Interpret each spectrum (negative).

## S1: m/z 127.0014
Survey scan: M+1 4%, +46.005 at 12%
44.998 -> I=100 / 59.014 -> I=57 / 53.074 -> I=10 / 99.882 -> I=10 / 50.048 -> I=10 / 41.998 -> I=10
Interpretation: Probably not a sample metabolite as such: salt cluster ion, C3H4O4Na-. Observed at 516 s. Collision energy 77.

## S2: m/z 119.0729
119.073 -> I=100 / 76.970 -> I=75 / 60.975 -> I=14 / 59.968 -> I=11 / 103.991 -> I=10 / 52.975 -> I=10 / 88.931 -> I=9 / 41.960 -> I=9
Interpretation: Reads as inorganic or metal-containing ion. The spectrum may be mixed. Observed at 517 s. Collision energy 77.

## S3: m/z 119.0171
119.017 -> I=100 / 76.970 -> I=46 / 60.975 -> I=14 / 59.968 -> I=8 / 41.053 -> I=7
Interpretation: Tentative composition C4H7O2S-. Class: Sulfonyls. The spectrum may be mixed. Observed at 518 s. Collision energy 77.
Peak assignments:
60.975: CHOS-
76.970: CHO2S-
119.017: C4H7O2S- (precursor)

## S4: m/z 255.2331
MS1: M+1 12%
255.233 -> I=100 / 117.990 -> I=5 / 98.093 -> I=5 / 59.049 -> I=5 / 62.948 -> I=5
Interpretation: Ion formula C16H31O2-; adduct and structure open. Observed at 518 s. Collision energy 77.

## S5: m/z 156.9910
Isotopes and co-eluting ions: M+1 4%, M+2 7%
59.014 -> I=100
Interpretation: Mass differences fit H3PO4 to 59.014. Observed at 519 s. Collision energy 77.

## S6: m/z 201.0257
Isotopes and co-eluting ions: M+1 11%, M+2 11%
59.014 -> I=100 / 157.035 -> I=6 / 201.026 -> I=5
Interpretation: Ranked ion formulas (unconfirmed): C5H13O4S2- 0.16. Observed at 519 s. Collision energy 77.

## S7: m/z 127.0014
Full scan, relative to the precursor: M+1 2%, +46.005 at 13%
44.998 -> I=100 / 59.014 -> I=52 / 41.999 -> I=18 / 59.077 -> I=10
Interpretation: Probably not a sample metabolite as such: salt cluster ion, C3H4O4Na-. Observed at 520 s. Collision energy 77.

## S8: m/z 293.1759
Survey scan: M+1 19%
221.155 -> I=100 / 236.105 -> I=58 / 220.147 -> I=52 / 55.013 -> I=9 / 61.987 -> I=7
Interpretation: Ranked ion formulas (unconfirmed): C17H25O4- 0.90. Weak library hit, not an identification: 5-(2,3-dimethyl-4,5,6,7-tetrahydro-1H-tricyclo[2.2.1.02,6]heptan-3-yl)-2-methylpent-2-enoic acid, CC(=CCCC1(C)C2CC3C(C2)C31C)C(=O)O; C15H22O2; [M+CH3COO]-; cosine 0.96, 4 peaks. Observed at 520 s. Collision energy 77.

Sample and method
Organism or sample type: Escherichia coli
MS platform: Thermo Orbitrap Exploris 240
Material: bacterial cell pellet
Time: 2 h
Dose: 4x MIC
Strain: clinical isolate
Data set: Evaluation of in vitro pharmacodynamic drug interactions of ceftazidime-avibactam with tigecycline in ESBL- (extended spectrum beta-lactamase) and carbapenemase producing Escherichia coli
